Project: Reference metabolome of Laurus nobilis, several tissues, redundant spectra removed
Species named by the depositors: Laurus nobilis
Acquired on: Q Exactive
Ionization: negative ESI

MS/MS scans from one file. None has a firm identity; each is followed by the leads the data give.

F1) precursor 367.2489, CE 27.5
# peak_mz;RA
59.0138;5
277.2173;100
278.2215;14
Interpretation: Candidate ion formulas, none certain: C21H35O5- (score 0.82, explains 68%). Top candidate: [M-H]- of C21H36O5. Under C21H35O5-: fragments: 277.2173 C18H29O2-, 59.0138 C2H3O2-.

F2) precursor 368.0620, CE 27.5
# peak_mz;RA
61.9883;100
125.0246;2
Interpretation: Candidate ion formulas, none certain: C15H14NO10- (score 0.63, explains 86%).

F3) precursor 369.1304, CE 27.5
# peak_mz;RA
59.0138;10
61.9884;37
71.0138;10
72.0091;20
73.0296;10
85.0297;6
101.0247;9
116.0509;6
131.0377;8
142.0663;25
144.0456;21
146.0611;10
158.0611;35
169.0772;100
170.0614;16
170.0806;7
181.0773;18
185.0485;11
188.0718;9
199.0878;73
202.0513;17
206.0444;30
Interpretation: Candidate ion formulas, none certain: C16H21N2O8- (score 0.78, explains 91%). Under C16H21N2O8-: peaks explained: 202.0513 C11H8NO3-, 199.0878 C12H11N2O-, 188.0718 C11H10NO2-, 181.0773 C12H9N2-, 170.0614 C11H8NO-, 169.0772 C11H9N2-, 158.0611 C10H8NO-, 146.0611 C9H8NO-, 144.0456 C9H6NO-, 142.0663 C10H8N-, 116.0509 C8H6N-, 101.0247 C4H5O3-, 85.0297 C4H5O2-, 73.0296 C3H5O2-, 72.0091 C2H2NO2-, 71.0138 C3H3O2-, 59.0138 C2H3O2-.

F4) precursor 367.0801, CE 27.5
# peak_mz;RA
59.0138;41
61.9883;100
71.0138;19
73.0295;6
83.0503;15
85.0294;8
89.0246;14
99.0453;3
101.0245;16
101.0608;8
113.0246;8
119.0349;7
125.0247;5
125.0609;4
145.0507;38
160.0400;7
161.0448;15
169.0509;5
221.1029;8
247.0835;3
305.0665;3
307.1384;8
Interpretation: Small ions: 169.0509 C8H9O4-, 145.0507 C6H9O4-, 125.0247 C6H5O3-, 113.0246 C5H5O3-, 101.0608 C5H9O2-, 101.0245 C4H5O3-, 89.0246 C3H5O3-, 85.0294 C4H5O2-, 83.0503 C5H7O-, 73.0295 C3H5O2-, 71.0138 C3H3O2-, 59.0138 C2H3O2-.

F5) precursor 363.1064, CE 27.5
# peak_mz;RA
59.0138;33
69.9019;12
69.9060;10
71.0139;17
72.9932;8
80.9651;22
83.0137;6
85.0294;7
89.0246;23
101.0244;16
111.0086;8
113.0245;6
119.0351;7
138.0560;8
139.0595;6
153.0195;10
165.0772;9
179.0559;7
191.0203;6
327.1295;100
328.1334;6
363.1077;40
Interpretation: Neutral losses: HCl to 327.1295. Small ions: 165.0772 C6H13O5-, 138.0560 C7H8NO2-, 119.0351 C4H7O4-, 113.0245 C5H5O3-, 111.0086 C5H3O3-, 101.0244 C4H5O3-, 89.0246 C3H5O3-, 85.0294 C4H5O2-, 83.0137 C4H3O2-, 72.9932 C2HO3-, 71.0139 C3H3O2-, 59.0138 C2H3O2-. Often a marker: 89.0246 (lactate); isomers are possible.

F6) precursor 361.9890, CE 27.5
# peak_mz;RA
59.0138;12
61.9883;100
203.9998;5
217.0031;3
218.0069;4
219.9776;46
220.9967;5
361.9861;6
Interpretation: Small ions: 59.0138 C2H3O2-. Candidate ion formulas, none certain: C13H7ClF2NO7- (score 0.25, explains 76%).

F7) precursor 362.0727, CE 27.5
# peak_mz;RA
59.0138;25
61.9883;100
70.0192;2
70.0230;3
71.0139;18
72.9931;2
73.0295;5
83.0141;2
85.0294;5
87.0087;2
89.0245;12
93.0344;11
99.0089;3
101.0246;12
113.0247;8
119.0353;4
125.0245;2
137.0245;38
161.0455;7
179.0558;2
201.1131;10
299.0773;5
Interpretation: Candidate ion formulas, none certain: C13H16NO11- (score 0.89, explains 90%). Under C13H16NO11-: assigned ions: 161.0455 C6H9O5-, 137.0245 C7H5O3-, 113.0247 C5H5O3-, 101.0246 C4H5O3-, 93.0344 C6H5O-, 89.0245 C3H5O3-, 85.0294 C4H5O2-, 73.0295 C3H5O2-, 71.0139 C3H3O2-, 59.0138 C2H3O2-.

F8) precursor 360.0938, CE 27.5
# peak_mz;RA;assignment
59.0139;9;C2H3O2-
71.0139;3;
89.0244;2;
108.0218;8;
138.0197;100;C6H4NO3-
139.0231;4;
181.0871;2;
Interpretation: Tentatively p-Nitrophenyl-alpha-galactopyranoside, O=[N+]([O-])c1ccc(OC2OC(CO)C(O)C(O)C2O)cc1 or a related isomer (C12H15NO8, [M+CH3COO]-).
Chance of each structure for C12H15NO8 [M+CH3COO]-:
52% p-Nitrophenyl-alpha-galactopyranoside, O=[N+]([O-])c1ccc(OC2OC(CO)C(O)C(O)C2O)cc1
24% O=[N+]([O-])c1ccccc1OC1OC(CO)C(O)C(O)C1O
24% none of these

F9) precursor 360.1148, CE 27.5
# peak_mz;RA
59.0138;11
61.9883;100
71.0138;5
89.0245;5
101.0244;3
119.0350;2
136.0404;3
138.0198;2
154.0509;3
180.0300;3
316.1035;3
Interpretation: Candidate ion formulas, none certain: C11H22NO12- (score 0.86, explains 80%). Under C11H22NO12-: main product ions: 89.0245 C3H5O3-, 71.0138 C3H3O2-, 59.0138 C2H3O2-.

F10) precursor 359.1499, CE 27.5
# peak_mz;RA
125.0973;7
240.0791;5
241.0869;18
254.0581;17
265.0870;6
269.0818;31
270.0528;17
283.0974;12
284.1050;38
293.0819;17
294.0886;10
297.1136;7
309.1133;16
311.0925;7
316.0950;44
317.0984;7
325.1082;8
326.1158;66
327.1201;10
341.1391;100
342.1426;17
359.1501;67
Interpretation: C20H23O6-; most likely C20H24O6 as [M-H]-. No structure assigned.

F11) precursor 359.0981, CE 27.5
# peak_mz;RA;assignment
59.0138;10;C2H3O2-
69.0346;6;C4H5O-
71.0138;8;C3H3O2-
87.0088;3;
89.0245;5;C3H5O3-
93.0346;51;C6H5O-
97.0294;3;
101.0245;12;C4H5O3-
109.0296;3;
113.0244;3;
119.0349;3;
120.9967;3;
137.0244;100;C7H5O3-
138.0275;5;
151.0398;6;C8H7O3-
153.0190;2;
179.0346;6;C9H7O4-
181.0139;5;C8H5O5-
182.0214;4;
185.0091;3;
197.0453;5;C9H9O5-
344.1255;3;
Interpretation: C15H19O10-; most likely C15H20O10 as [M-H]-. No structure assigned.

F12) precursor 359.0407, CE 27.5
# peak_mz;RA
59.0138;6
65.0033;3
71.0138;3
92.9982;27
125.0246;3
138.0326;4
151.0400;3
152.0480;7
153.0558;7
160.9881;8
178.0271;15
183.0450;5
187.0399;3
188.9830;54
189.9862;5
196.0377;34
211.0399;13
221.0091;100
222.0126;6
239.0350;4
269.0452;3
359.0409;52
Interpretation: Small ions: 153.0558 C8H9O3-, 59.0138 C2H3O2-.

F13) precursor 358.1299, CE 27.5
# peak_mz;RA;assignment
123.0454;6;C7H7O2- (piece *Cc1ccc(O)c(O)c1)
145.0297;3;C9H5O2-
149.0246;7;C8H5O3-
150.0325;8;C8H6O3-•
151.0402;10;C8H7O3- (piece *c1cc(OC)c(O)c(OC)c1)
152.0717;10;C8H10NO2- (piece *NCCc1ccc(O)c(O)c1)
163.0402;25;C9H7O3-
164.0481;42;C9H8O3-•
165.0555;6;C9H9O3-
178.0638;22;C10H10O3-•
179.0716;4;C10H11O3- (piece *C=Cc1cc(OC)c(O)c(OC)c1)
192.0303;11;C9H6NO4-
193.0381;16;C9H7NO4-•
194.0460;12;C9H8NO4-
205.0377;3;
205.0510;3;C11H9O4- (piece *C(=O)C=Cc1cc(OC)c(O)c(OC)c1)
206.0462;11;C10H8NO4-
208.0617;13;C10H10NO4-
220.0618;6;C11H10NO4- (piece *NC(=O)C=Cc1cc(OC)c(O)c(OC)c1)
343.1062;33;C18H17NO6-•
344.1095;4;
358.1297;100;precursor
Interpretation: [M-H]- of C19H21NO6, probably COc1cc(C=CC(=O)NCCc2ccc(O)c(O)c2)cc(OC)c1O.
Chance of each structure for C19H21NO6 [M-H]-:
72% COc1cc(C=CC(=O)NCCc2ccc(O)c(O)c2)cc(OC)c1O
28% none of these

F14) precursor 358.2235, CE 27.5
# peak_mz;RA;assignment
59.0140;43;C2H3O2-
61.9883;100;
84.0298;43;
250.8930;45;
Interpretation: Best ion formula, uncertain: C18H32NO6-.

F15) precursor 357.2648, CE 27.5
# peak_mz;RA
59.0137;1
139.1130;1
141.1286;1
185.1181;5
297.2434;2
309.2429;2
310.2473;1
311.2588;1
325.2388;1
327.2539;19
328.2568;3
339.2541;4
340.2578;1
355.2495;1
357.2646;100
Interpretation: Ion formula C20H37O5-; adduct and structure open.

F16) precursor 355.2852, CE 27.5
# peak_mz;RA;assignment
293.2851;71;C20H37O-
294.2883;11;
311.2963;2;
337.2748;18;C21H37O3-
338.2785;3;
355.2852;100;precursor
Interpretation: Tentatively Japanic acid, O=C(O)CCCCCCCCCCCCCCCCCCCC(=O)O or a related isomer (C21H40O4, [M-H]-). Likely class: Fatty Acyls.
Chance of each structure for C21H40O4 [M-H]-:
39% Japanic acid, O=C(O)CCCCCCCCCCCCCCCCCCCC(=O)O
61% none of these

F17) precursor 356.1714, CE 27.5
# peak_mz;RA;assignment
61.9883;100;
67.0074;2;
121.0294;5;C7H5O2-
312.0976;2;
Interpretation: Best ion formula, uncertain: C17H26NO7-.

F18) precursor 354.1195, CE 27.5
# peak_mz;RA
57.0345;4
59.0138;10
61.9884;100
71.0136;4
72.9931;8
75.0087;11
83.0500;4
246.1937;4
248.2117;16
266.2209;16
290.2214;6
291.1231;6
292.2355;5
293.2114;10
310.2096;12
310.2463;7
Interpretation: Candidate ion formulas, none certain: C16H20NO8- (score 0.84, explains 49%). Under C16H20NO8-: peaks explained: 83.0500 C5H7O-, 75.0087 C2H3O3-, 72.9931 C2HO3-, 59.0138 C2H3O2-, 57.0345 C3H5O-.

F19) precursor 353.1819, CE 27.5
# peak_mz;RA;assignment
59.0138;100;C2H3O2-
71.0139;4;
85.0297;2;
101.0244;3;
161.0460;2;
191.0351;2;
236.0348;3;
237.0425;3;
265.0381;48;
280.0616;21;
293.1607;9;C13H25O7-
295.0476;4;
Interpretation: C15H29O9-; most likely C13H26O7 as [M+CH3COO]-. No structure assigned.

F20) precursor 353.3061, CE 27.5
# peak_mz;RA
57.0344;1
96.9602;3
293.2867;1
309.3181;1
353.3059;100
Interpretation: Ion formula C22H41O3-; adduct and structure open.

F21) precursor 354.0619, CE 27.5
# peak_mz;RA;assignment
59.0138;3;
181.0537;2;
236.0350;4;
237.0426;4;
264.0305;2;
265.0380;100;
266.0413;11;
280.0614;44;C16H10NO4-
281.0642;5;
295.0485;5;
Interpretation: Best ion formula, uncertain: C18H12NO7-.

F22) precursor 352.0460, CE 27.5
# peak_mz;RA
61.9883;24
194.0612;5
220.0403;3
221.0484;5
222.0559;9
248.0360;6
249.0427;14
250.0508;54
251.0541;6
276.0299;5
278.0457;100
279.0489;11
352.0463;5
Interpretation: Neutral losses: C2H2O3 to 278.0457. Candidate ion formulas, none certain: C10H14N3O9S- (score 0.82, explains 83%); C16H12F2NO4S- (score 0.09, explains 76%). Under C10H14N3O9S-: assigned ions: 278.0457 C8H12N3O6S-, 276.0299 C8H10N3O6S-, 250.0508 C7H12N3O5S-, 248.0360 C7H10N3O5S-, 222.0559 C6H12N3O4S-.
